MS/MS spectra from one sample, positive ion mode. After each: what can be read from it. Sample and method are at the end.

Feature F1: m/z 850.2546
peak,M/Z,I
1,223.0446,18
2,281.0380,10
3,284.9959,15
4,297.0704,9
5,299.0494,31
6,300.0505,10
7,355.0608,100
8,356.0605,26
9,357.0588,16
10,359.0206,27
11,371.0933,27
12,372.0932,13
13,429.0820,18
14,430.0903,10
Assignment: Best ion formula, uncertain: C42H44NO18+. Another ion of the same compound would help confirm this. Estimated probability 0.73. RT 7.7 min.

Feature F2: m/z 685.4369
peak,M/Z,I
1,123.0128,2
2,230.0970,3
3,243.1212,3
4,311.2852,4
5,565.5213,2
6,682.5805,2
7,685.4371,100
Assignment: Best ion formula, uncertain: C37H67O7P2+. This scan alone may not settle the call. RT 7.1 min.

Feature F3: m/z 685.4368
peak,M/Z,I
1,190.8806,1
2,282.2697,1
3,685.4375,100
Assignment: The ion is C42H63NaO4P+. Another ion of the same compound would help confirm this. RT 7.4 min.

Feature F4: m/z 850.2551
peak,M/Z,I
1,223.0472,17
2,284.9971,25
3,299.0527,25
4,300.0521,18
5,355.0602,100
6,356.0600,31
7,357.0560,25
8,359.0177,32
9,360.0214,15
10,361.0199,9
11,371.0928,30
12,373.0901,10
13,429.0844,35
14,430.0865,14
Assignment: Best ion formula, uncertain: C42H44NO18+. Another ion of the same compound would help confirm this. Estimated probability 0.70. RT 7.7 min.

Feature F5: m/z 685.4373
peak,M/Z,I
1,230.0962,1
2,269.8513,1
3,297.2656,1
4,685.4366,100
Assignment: Best ion formula, uncertain: C37H67O7P2+. This scan alone may not settle the call. RT 7.3 min.

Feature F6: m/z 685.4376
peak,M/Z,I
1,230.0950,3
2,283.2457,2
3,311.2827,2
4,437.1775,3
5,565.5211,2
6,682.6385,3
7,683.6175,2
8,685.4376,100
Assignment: Best ion formula, uncertain: C37H67O7P2+. This scan alone may not settle the call. RT 7.1 min.

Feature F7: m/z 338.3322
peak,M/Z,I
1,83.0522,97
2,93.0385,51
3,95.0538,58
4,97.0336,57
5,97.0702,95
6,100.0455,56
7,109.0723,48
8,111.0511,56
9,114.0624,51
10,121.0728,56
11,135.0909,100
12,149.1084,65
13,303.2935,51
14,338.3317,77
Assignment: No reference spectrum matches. No formula scored well. Neutral losses: H2O + NH3 to 303.2935. RT 6.8 min.

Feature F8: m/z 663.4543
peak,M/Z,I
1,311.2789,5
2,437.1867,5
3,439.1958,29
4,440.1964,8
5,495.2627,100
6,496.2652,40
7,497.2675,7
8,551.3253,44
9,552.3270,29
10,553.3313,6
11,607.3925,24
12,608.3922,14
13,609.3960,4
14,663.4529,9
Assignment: The ion is C42H64O4P+. This scan alone may not settle the call. RT 7.4 min.

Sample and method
Organism: Staphylococcus sp.
Instrument: impact HD
Material: culture extract of skin isolate
Setting: human skin isolate
Extract: SPE HLB, 100% MeOH elution
Medium: TSB
Data set: Human Skin Microbiome Isolates
Tags: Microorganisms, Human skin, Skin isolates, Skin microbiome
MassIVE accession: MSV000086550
